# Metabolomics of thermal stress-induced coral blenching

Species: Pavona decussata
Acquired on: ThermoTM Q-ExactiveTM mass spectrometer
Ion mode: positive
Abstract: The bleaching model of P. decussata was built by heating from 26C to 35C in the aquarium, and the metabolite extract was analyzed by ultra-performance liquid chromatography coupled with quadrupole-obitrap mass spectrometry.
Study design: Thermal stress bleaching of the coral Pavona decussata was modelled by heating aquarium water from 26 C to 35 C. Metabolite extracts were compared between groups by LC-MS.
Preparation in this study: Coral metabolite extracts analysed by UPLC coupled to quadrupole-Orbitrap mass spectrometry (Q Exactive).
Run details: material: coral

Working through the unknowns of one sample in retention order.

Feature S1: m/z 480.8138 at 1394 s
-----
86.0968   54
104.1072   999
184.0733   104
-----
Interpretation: Low-mass fragments fit 104.1072 C5H14NO+, 86.0968 C5H12N+. Often a marker: 104.1072 (choline); isomers are possible.

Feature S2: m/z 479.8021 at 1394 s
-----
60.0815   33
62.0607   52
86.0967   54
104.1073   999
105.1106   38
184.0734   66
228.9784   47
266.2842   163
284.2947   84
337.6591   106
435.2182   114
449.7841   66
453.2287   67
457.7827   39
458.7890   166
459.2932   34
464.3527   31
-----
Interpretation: Low-mass fragments fit 104.1073 C5H14NO+, 86.0967 C5H12N+, 62.0607 C2H8NO+. Often a marker: 104.1073 (choline); isomers are possible.

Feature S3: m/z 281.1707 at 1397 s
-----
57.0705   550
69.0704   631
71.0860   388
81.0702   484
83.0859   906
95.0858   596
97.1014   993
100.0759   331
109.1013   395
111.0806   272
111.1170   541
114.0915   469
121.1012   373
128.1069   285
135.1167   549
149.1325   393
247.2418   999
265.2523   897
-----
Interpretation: Low-mass fragments fit 128.1069 C7H14NO+, 114.0915 C6H12NO+, 111.1170 C8H15+, 111.0806 C7H11O+, 109.1013 C8H13+, 100.0759 C5H10NO+, 97.1014 C7H13+, 95.0858 C7H11+, 83.0859 C6H11+, 81.0702 C6H9+, 71.0860 C5H11+, 69.0704 C5H9+, 57.0705 C4H9+.

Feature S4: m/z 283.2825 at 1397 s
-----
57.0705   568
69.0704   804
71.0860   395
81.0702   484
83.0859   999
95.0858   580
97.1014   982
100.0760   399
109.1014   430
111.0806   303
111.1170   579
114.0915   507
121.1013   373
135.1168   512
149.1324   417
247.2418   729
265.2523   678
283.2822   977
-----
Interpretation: Tentatively the lipid FA 18:1 amide (C18H35NO, [M+H]+). The selected precursor is its M+1 isotope peak. Confidence 0.59.

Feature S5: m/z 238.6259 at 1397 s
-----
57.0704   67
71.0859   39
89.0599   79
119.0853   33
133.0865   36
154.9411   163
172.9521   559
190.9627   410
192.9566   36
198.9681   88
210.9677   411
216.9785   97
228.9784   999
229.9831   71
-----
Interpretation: Likely inorganic or metal-containing ion. Confidence 0.80.

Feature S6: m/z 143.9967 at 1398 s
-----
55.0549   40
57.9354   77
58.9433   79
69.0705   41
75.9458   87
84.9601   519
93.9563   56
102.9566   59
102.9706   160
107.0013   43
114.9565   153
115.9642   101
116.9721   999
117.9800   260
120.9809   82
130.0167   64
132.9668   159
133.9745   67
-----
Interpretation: Likely inorganic or metal-containing ion. Confidence 0.80.

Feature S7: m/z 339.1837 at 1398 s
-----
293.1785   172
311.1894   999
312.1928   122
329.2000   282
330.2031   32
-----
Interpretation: Tentative formulas, best first: C15H31O6S+, score 0.67. Top candidate: [M+H]+ of C15H30O6S. Assuming C15H31O6S+: main product ions: 311.1894 C14H31O5S+, 293.1785 C14H29O4S+. Precursor loses CO to 311.1894, CH2O2 to 293.1785.

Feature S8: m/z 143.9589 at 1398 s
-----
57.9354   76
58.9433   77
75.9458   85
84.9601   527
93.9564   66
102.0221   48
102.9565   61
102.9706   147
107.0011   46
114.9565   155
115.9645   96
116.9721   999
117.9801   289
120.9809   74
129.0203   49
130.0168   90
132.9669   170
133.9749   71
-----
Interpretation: Likely inorganic or metal-containing ion. Confidence 0.80.

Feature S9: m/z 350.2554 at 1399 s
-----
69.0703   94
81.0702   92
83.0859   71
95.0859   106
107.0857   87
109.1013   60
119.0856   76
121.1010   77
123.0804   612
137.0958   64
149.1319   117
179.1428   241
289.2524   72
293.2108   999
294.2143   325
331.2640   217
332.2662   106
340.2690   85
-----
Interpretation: Low-mass fragments fit 123.0804 C8H11O+, 121.1010 C9H13+, 119.0856 C9H11+, 109.1013 C8H13+, 107.0857 C8H11+, 95.0859 C7H11+, 83.0859 C6H11+, 81.0702 C6H9+, 69.0703 C5H9+.

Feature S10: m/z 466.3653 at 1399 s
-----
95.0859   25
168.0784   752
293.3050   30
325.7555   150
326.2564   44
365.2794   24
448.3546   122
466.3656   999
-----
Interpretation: Ion formula probably C24H53NO5P+. Confidence 0.73.
Peak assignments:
168.0784 = C5H15NO3P+
448.3546 = C24H51NO4P+
466.3656 = precursor

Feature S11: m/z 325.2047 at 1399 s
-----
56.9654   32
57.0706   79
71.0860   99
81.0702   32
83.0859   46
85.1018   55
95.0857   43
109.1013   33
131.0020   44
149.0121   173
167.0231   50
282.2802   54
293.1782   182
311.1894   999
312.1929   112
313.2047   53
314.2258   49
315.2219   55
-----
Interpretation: Precursor loses CH4O to 293.1782. Low-mass fragments fit 85.1018 C6H13+, 71.0860 C5H11+.

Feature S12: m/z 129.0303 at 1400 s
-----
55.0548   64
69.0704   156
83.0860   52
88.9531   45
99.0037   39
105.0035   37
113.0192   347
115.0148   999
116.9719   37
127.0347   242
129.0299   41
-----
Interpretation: No annotation.

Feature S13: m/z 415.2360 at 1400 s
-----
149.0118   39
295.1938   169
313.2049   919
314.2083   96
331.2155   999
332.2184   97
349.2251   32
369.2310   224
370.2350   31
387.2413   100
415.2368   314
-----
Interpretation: Precursor loses CO to 387.2413, CH2O2 to 369.2310.

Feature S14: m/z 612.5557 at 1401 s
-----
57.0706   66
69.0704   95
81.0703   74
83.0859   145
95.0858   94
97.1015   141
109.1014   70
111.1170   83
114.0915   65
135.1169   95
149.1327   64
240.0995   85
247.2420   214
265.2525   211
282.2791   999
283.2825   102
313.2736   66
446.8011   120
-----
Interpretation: Ion formula probably C37H74NO5+. Class: Glycerolipids. Confidence 0.83.
Peak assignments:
57.0706 = C4H9+
69.0704 = C5H9+
81.0703 = C6H9+
83.0859 = C6H11+
95.0858 = C7H11+
97.1015 = C7H13+
109.1014 = C8H13+
111.1170 = C8H15+
135.1169 = C10H15+
149.1327 = C11H17+
247.2420 = C18H31+
265.2525 = C18H33O+
282.2791 = C18H36NO+
313.2736 = C19H37O3+

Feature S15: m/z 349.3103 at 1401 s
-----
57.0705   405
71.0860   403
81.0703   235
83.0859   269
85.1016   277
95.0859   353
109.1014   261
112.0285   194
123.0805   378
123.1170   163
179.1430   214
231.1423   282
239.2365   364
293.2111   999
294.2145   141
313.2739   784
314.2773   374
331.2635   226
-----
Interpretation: Low-mass fragments fit 123.1170 C9H15+, 123.0805 C8H11O+, 109.1014 C8H13+, 95.0859 C7H11+, 85.1016 C6H13+, 83.0859 C6H11+, 81.0703 C6H9+, 71.0860 C5H11+, 57.0705 C4H9+.

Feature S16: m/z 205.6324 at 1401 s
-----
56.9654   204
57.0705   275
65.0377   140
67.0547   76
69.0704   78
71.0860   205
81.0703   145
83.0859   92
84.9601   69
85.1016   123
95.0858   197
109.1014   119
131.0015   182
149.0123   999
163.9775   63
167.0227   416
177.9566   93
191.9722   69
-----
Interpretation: Unassigned.

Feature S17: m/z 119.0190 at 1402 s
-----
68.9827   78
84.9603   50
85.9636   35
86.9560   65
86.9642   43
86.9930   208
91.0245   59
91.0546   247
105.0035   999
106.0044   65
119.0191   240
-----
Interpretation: Probably not a sample metabolite as such: magnesium adduct ion, MgC2H7O4+. Confidence 0.97.

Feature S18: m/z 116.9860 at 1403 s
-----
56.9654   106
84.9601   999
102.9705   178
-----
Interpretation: Likely inorganic or metal-containing ion. Confidence 0.80.

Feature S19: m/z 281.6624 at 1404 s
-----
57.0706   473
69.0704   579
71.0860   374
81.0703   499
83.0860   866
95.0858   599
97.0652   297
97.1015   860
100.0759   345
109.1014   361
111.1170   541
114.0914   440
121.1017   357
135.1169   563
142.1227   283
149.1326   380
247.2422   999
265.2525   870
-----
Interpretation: Low-mass fragments fit 81.0703 C6H9+, 71.0860 C5H11+, 69.0704 C5H9+, 57.0706 C4H9+.

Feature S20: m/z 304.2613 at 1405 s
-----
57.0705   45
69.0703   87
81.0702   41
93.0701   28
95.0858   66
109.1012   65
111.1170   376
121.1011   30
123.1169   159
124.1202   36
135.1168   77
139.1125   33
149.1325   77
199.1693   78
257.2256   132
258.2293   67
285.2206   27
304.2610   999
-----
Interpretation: Tentatively the lipid FA 18:1 amide (C18H35NO, [M+Na]+). This ion alone may not settle the call. Confidence 0.57.
Peak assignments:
57.0705 = C4H9+
69.0703 = C5H9+
81.0702 = C6H9+
93.0701 = C7H9+
95.0858 = C7H11+
109.1012 = C8H13+
111.1170 = C8H15+
121.1011 = C9H13+
123.1169 = C9H15+
135.1168 = C10H15+
139.1125 = C9H15O+
149.1325 = C11H17+
304.2610 = precursor

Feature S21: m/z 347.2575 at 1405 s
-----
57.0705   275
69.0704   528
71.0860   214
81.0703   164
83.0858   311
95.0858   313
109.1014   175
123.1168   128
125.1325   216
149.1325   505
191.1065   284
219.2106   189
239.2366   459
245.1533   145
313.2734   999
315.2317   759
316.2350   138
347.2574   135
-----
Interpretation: Ion C22H35O3+, likely [M+H]+ of C22H34O3; structure open. This scan alone may not settle the call. Confidence 0.74.
Candidates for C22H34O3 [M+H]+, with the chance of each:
0.35 Volemolide, COC12CCC3(C)C(CCC3C(C)C=CC(C)C(C)C)C1=CC(=O)O2
0.05 COC(=O)C1=CC(=O)CCC2(C)C1CCC2C(C)C=CC(C)C(C)C
0.03 Demethylincisterol A5, CC(=CC(C)C1CCC2C3=CC(=O)OC3(O)CCC21C)C(C)C(C)C
0.57 none of these
Peak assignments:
57.0705 = C4H9+
69.0704 = C5H9+
71.0860 = C5H11+
81.0703 = C6H9+
83.0858 = C6H11+
95.0858 = C7H11+
109.1014 = C8H13+
123.1168 = C9H15+
125.1325 = C9H17+
149.1325 = C11H17+
191.1065 = C12H15O2+
219.2106 = C16H27+
239.2366 = C16H31O+
245.1533 = C16H21O2+
315.2317 = C21H31O2+
347.2574 = precursor

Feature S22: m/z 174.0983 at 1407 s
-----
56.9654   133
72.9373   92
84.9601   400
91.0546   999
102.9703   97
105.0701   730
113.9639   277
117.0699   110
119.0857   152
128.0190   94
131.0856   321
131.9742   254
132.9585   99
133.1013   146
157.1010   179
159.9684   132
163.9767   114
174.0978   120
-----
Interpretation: Not annotated.

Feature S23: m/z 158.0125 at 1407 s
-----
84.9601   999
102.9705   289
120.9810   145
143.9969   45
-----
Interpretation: Probably not a sample metabolite as such: calcium adduct ion, CaC4H8NO3+. Confidence 0.67.

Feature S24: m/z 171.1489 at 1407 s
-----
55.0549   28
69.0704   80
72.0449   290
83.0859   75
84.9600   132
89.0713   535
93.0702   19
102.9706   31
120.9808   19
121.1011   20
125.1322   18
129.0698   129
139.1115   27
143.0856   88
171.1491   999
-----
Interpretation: Tentatively 3-Cyclohexyl-1,1-dimethylurea, CN(C)C(=O)NC1CCCCC1 (C9H18N2O, [M+H]+). Confidence 0.61.
Candidates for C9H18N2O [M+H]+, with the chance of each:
0.61 3-Cyclohexyl-1,1-dimethylurea, CN(C)C(=O)NC1CCCCC1
0.39 none of these
Peak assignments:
55.0549 = C4H7+
69.0704 = C5H9+
72.0449 = C3H6NO+
83.0859 = C6H11+
89.0713 = C3H9N2O+
171.1491 = precursor

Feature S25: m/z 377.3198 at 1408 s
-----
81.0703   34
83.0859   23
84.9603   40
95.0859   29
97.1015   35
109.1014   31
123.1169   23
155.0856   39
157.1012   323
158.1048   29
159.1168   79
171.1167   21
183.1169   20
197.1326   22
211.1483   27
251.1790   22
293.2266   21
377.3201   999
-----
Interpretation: Ion formula probably C28H41+. Confidence 0.66.
Peak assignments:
81.0703 = C6H9+
83.0859 = C6H11+
95.0859 = C7H11+
97.1015 = C7H13+
109.1014 = C8H13+
123.1169 = C9H15+
155.0856 = C12H11+
157.1012 = C12H13+
159.1168 = C12H15+
171.1167 = C13H15+
183.1169 = C14H15+
197.1326 = C15H17+
211.1483 = C16H19+
251.1790 = C19H23+
293.2266 = C22H29+
377.3201 = precursor
